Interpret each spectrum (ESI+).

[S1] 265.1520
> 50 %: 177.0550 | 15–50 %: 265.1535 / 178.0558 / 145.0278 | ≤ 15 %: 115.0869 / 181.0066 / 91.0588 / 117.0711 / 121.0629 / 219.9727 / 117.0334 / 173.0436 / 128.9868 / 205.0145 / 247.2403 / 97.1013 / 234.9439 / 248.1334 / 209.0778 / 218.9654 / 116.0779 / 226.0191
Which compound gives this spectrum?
Small ions: 115.0869 C5H11N2O+, 97.1013 C7H13+. No formula scored well. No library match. tR 108 s.

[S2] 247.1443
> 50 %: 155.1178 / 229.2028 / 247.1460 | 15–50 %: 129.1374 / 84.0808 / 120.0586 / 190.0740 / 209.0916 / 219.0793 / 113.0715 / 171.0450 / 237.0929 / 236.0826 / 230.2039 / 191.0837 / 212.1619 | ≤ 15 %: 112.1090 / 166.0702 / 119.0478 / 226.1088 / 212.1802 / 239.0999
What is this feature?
Tentative composition C14H19N2O2+. A better scan would help confirm this. Much of the strong signal is not assigned to this ion. tR 149 s.

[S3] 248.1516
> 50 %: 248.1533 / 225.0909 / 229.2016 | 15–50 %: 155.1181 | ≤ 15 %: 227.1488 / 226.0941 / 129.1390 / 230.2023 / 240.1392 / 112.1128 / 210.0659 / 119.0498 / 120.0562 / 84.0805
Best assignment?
Small ions: 129.1390 C7H17N2+, 112.1128 C7H14N+, 84.0805 C5H10N+. No formula scored well. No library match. tR 140 s.

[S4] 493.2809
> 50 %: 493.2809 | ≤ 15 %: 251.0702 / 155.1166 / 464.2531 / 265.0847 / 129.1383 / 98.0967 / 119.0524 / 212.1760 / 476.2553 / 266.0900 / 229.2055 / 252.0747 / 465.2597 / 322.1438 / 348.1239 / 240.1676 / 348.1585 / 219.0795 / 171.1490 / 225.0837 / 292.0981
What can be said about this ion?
Tentatively O=C1C2c3cc(ccc3OC2c2ccc(O)cc2)C2CC(O)=NCCCN1CCCCNCCCN2 or a related isomer (C28H36N4O4, [M+H]+). A better scan would help confirm this. Confidence 0.51. tR 149 s.
Fragment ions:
98.0967 C6H12N+
129.1383 C7H17N2+
155.1166 C8H15N2O+
171.1490 C9H19N2O+
212.1760 C11H22N3O+
219.0795 C16H11O+
251.0702 C16H11O3+
292.0981 C18H14NO3+
322.1438 C20H20NO3+ loss of C8H17N3O
348.1239 C21H18NO4+ loss of C7H19N3
348.1585 C22H22NO3+ loss of C6H15N3O
464.2531 C27H34N3O4+ loss of CH3N
476.2553 C28H34N3O4+ loss of NH3
493.2809 C28H37N4O4+ precursor
Chance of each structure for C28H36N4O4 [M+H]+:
0.34 O=C1C2c3cc(ccc3OC2c2ccc(O)cc2)C2CC(O)=NCCCN1CCCCNCCCN2
0.10 O=C1CC2NCCCNCCCCN(CCCN1)C(=O)C1c3c(cccc32)OC1c1ccc(O)cc1
0.05 O=C1CC2NCCCNCCCCN(CCCN1)C(=O)C=Cc1ccc(O)c(c1)Oc1ccc2cc1
0.51 none of these

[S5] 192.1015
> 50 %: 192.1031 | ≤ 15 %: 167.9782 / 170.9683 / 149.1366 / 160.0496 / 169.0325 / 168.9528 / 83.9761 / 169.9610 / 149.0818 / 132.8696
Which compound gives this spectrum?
Tentative composition C11H14NO2+. A better scan would help confirm this. tR 123 s.

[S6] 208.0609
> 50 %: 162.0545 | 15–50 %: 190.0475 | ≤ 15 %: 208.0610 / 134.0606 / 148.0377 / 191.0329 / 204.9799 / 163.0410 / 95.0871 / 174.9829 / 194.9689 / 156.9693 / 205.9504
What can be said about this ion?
Likely formula C10H9NO4 ([M+H]+, ion C10H10NO4+). A better scan would help confirm this. Confidence 0.91. tR 89 s.
Fragment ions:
134.0606 C8H8NO+ loss of C2H2O3
162.0545 C9H8NO2+ loss of CH2O2
191.0329 C10H7O4+ loss of NH3
208.0610 C10H10NO4+ precursor
Chance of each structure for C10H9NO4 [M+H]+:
0.09 2-(6-hydroxy-2-oxo-1,3-dihydroindol-3-yl)acetic acid, O=C(O)CC1C(=O)Nc2cc(O)ccc21
0.04 2-(5-hydroxy-2-oxo-1,3-dihydroindol-3-yl)acetic acid, O=C(O)CC1C(=O)Nc2ccc(O)cc21 (in silico)
0.87 none of these

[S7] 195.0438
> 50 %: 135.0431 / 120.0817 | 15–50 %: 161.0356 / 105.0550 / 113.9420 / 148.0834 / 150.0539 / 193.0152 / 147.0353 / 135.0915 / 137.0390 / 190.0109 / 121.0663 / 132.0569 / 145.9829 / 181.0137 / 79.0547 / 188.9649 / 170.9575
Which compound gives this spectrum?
Small ions: 120.0817 C8H10N+, 105.0550 C4H9O3+. No formula scored well. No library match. tR 136 s.

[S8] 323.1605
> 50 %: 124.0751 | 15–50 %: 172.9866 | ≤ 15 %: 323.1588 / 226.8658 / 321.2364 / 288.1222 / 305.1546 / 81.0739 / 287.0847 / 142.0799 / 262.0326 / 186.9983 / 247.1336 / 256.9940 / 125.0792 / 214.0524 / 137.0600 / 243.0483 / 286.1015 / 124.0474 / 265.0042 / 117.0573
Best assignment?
Tentative composition C16H23N2O5+. Confidence 0.53. tR 141 s.
Fragment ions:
124.0751 C7H10NO+ loss of C9H13NO4
137.0600 C8H9O2+ loss of C8H14N2O3
247.1336 C15H19O3+ loss of CH4N2O2
288.1222 C16H18NO4+ loss of H2O + NH3
323.1588 C16H23N2O5+ precursor

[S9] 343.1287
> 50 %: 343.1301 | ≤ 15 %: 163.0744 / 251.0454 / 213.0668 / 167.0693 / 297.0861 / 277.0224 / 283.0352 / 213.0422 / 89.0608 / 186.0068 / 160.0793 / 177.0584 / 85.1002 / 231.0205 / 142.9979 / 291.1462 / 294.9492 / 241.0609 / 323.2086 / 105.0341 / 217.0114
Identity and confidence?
Tentative composition C18H19N2O5+. A better scan would help confirm this. Confidence 0.72. tR 135 s.
Fragment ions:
85.1002 C6H13+
105.0341 C7H5O+
142.9979 C5H3O5+
163.0744 C10H11O2+ loss of C8H8N2O3
167.0693 C9H11O3+ loss of C9H8N2O2
213.0668 C12H9N2O2+ loss of C6H10O3
241.0609 C13H9N2O3+ loss of C5H10O2
297.0861 C16H13N2O4+ loss of C2H6O
343.1301 C18H19N2O5+ precursor

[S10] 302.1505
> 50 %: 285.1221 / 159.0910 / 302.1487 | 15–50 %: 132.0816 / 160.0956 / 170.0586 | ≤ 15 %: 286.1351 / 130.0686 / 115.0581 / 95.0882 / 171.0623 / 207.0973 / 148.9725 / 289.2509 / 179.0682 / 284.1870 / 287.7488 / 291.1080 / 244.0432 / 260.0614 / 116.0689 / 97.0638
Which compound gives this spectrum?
Likely trp-pro, NC(Cc1c[nH]c2ccccc12)C(=O)N1CCCC1C(=O)O or a close isomer (C16H19N3O3, [M+H]+). Class: Carboxylic acids and derivatives. Confidence 0.74. tR 141 s.
Fragment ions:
132.0816 C9H10N+ loss of C7H10N2O3
159.0910 C10H11N2+ loss of C6H9NO3
285.1221 C16H17N2O3+ loss of NH3
302.1487 C16H20N3O3+ precursor
Chance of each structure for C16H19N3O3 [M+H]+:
0.45 trp-pro, NC(Cc1c[nH]c2ccccc12)C(=O)N1CCCC1C(=O)O
0.04 NC(Cc1cc2ccccc2[nH]1)C(=O)N1CCCC1C(=O)O
0.51 none of these

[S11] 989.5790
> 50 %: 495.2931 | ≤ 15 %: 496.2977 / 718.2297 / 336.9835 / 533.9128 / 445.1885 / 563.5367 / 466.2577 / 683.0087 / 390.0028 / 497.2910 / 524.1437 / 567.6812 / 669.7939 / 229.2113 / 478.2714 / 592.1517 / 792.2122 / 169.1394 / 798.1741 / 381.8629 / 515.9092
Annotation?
Tentative composition C56H77N8O8+. This ion alone may not settle the call. Confidence 0.51. tR 142 s.

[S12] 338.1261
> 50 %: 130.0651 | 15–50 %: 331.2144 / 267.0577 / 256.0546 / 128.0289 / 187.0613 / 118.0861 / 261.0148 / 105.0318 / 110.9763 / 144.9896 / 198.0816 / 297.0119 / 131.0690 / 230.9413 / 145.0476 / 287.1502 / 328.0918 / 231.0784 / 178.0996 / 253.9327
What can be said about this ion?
Tentative composition C16H20NO7+. A better scan would help confirm this. tR 67 s.

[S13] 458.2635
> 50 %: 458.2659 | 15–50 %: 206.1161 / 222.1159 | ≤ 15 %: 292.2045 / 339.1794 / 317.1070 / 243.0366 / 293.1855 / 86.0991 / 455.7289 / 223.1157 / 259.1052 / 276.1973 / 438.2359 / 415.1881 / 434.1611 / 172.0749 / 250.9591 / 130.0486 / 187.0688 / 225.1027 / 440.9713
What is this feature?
Likely formula C25H35N3O5 ([M+H]+, ion C25H36N3O5+). A better scan would help confirm this. Confidence 0.74. tR 145 s.
Fragment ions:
130.0486 C5H8NO3+
172.0749 C11H10NO+
206.1161 C12H16NO2+
225.1027 C14H13N2O+
276.1973 C17H26NO2+ loss of C8H10N2O3
292.2045 C21H26N+ loss of C4H10N2O5
293.1855 C16H25N2O3+ loss of C9H11NO2
458.2659 C25H36N3O5+ precursor
Chance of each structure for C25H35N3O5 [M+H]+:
0.11 O=C(CCc1ccc(O)c(O)c1)NCCCCNCCCNC(=O)CCc1cccc(O)c1 (in silico)
0.89 none of these

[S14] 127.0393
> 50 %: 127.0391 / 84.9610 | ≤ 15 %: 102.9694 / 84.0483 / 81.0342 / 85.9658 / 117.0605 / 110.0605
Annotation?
Tentative composition C6H7O3+. tR 80 s.

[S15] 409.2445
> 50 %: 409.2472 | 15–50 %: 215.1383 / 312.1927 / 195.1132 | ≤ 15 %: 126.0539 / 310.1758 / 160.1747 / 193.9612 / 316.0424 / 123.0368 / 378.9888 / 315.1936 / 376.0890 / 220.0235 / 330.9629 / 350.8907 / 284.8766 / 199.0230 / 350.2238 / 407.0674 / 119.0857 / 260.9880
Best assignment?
Tentative composition C20H33N4O5+. Confidence 0.56. tR 99 s.
Fragment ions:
119.0857 C9H11+
195.1132 C10H15N2O2+
215.1383 C10H19N2O3+ loss of C10H14N2O2
220.0235 C10H6NO5+ loss of C10H27N3
310.1758 C15H24N3O4+ loss of C5H9NO
312.1927 C15H26N3O4+ loss of C5H7NO
409.2472 C20H33N4O5+ precursor
Chance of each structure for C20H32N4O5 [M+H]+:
0.11 CC(C)C(NC(=O)C1CCCN1C(=O)C1CCCN1C(=O)C1CCCN1)C(=O)O (in silico)
0.89 none of these

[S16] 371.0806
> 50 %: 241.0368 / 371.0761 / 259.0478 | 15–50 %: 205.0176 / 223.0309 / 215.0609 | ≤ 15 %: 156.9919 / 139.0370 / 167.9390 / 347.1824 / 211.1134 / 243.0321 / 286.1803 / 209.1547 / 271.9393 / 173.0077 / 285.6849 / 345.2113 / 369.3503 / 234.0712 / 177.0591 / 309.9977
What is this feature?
Tentative composition C19H16ClN2O4+. A better scan would help confirm this. Confidence 0.69. tR 130 s.
Fragment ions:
205.0176 C10H6ClN2O+ loss of C9H10O3
211.1134 C15H15O+ loss of C4HClN2O3
241.0368 C10H10ClN2O3+ loss of C9H6O
243.0321 C13H8ClN2O+ loss of C6H8O3
371.0761 C19H16ClN2O4+ precursor

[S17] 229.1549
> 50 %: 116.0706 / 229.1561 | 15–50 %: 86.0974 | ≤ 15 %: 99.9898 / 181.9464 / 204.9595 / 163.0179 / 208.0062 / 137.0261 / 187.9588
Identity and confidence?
Likely formula C11H20N2O3 ([M+H]+, ion C11H21N2O3+). Class: Carboxylic acids and derivatives. A better scan would help confirm this. Confidence 0.93. tR 62 s.
Fragment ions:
86.0974 C5H12N+ loss of C6H9NO3
116.0706 C5H10NO2+ loss of C6H11NO
229.1561 C11H21N2O3+ precursor
Chance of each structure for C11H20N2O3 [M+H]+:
0.32 Leucylproline, CC(C)CC(N)C(=O)N1CCCC1C(=O)O
0.13 H-Ile-Pro-OH, CCC(C)C(N)C(=O)N1CCCC1C(=O)O
0.55 none of these

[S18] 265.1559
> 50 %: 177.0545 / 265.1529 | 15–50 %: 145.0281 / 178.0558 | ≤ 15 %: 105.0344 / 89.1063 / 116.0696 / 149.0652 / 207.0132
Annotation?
Likely formula C14H20N2O3 ([M+H]+, ion C14H21N2O3+). A better scan would help confirm this. Confidence 0.85. tR 109 s.
Fragment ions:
89.1063 C4H13N2+ loss of C10H8O3
105.0344 C7H5O+ loss of C7H16N2O2
116.0696 C5H10NO2+ loss of C9H11NO
145.0281 C9H5O2+ loss of C5H16N2O
177.0545 C10H9O3+ loss of C4H12N2
265.1529 C14H21N2O3+ precursor
Chance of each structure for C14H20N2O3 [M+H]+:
0.16 Feruloylputrescine, COc1cc(C=CC(=O)NCCCCN)ccc1O
0.05 COc1ccc(C=CC(=O)NCCCCN)cc1O
0.79 none of these

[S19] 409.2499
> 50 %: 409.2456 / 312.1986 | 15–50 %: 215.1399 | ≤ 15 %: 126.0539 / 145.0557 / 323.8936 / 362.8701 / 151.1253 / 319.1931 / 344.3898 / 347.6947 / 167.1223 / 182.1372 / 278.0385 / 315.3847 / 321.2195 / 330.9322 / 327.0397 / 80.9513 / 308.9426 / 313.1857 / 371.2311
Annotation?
Tentative composition C25H33N2O3+. tR 99 s.

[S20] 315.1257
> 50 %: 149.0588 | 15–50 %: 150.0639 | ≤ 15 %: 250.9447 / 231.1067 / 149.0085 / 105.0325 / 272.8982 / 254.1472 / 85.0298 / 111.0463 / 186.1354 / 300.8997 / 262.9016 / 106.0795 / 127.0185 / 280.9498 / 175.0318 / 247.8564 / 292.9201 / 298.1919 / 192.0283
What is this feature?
[M+H]+ of C18H18O5, probably Diethylene glycol dibenzoate, O=C(OCCOCCOC(=O)c1ccccc1)c1ccccc1. A better scan would help confirm this. Confidence 0.83. tR 76 s.
Fragment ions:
105.0325 C7H5O+ benzoyl
149.0588 C9H9O2+ loss of C9H10O3
Chance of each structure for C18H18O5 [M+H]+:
0.83 Diethylene glycol dibenzoate, O=C(OCCOCCOC(=O)c1ccccc1)c1ccccc1
0.17 none of these

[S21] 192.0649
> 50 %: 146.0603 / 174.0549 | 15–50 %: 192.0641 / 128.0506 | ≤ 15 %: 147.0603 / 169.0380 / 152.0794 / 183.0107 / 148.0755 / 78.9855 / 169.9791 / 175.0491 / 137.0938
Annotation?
Tentatively (2-oxo-2,3-dihydro-1H-indol-3-yl)acetic acid, O=C(O)CC1C(O)=Nc2ccccc21 (C10H9NO3, [M+H]+). A better scan would help confirm this. Confidence 0.56. tR 129 s.
Fragment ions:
128.0506 C9H6N+ loss of CH2O2 + H2O
146.0603 C9H8NO+ loss of CH2O2
148.0755 C9H10NO+ loss of CO2
174.0549 C10H8NO2+ loss of H2O
192.0641 C10H10NO3+ precursor
Chance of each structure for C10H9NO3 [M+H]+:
0.56 (2-oxo-2,3-dihydro-1H-indol-3-yl)acetic acid, O=C(O)CC1C(O)=Nc2ccccc21
0.04 5-hydroxyindole-3-acetic acid, O=C(O)Cc1c[nH]c2ccc(O)cc12
0.40 none of these

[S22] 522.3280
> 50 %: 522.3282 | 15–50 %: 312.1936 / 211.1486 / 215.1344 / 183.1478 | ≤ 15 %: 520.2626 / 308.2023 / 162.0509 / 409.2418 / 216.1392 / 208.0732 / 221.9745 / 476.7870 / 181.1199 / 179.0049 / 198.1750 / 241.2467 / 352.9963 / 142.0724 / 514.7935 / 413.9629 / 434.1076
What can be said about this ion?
Composition C26H44N5O6+; not identified further. A better scan would help confirm this. tR 149 s.

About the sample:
Species: Homo sapiens
Instrument: impact
Study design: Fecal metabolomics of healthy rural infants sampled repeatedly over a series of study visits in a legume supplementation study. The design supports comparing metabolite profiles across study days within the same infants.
Sample: material: feces; time: day 18; clinical group: healthy; extract: ethanol-water (9:1); method: C18 reverse phase, ESI positive, Maxis Impact HD
Study: Malawi Legume Study
Keywords: Stool, metabolomics
